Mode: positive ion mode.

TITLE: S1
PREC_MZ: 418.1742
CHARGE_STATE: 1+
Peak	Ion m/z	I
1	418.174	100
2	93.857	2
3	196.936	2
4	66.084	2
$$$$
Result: Ion formula C19H29KN3O5+; adduct and structure open. Another ion of the same compound would help confirm this. Observed at 407 s. CE 30.

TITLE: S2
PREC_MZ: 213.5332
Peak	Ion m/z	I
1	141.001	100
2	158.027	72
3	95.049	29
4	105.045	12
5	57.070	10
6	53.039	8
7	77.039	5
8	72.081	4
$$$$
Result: No confident match or formula. The spectrum may be mixed. Observed at 335 s. CE 30.

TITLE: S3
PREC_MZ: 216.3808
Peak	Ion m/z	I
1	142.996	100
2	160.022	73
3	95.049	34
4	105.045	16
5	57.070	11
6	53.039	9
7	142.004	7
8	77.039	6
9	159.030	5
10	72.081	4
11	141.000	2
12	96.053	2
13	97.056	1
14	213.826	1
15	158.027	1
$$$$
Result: No annotation. Observed at 334 s. CE 30.

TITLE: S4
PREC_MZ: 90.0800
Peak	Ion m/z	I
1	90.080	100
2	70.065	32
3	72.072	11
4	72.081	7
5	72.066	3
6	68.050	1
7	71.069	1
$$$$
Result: No annotation. Observed at 334 s. CE 30.

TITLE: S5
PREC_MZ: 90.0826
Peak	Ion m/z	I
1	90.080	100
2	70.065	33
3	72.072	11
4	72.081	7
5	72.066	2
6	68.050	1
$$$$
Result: Losses from the precursor: H2O to 72.072. Observed at 334 s. CE 30.

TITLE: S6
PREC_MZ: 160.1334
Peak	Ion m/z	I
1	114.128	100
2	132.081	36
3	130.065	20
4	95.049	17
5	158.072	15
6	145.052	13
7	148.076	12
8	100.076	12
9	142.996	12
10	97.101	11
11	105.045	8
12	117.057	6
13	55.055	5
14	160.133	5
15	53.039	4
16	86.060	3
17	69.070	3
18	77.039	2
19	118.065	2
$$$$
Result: Ion formula C8H18NO2+; adduct and structure open. The spectrum may be mixed. Observed at 366 s. CE 30.

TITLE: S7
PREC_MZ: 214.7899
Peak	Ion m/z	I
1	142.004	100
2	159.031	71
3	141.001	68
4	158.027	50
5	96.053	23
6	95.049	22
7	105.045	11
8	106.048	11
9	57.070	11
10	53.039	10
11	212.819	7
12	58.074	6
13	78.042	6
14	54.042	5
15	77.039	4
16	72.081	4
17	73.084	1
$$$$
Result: Unassigned. Observed at 334 s. CE 30.

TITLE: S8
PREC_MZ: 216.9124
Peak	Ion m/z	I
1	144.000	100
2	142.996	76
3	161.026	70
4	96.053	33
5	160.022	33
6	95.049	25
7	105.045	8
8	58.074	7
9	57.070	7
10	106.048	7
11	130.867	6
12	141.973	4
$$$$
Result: Unassigned. Observed at 375 s. CE 30.

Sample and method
Organism: Arabidopsis thaliana
Mass spectrometer: Thermo Q Exactive HF hybrid Orbitrap
Material: plant tissue
Method: HILIC amide, positive mode
Data set: Arabidopsis Nit1 knockout metabolomics
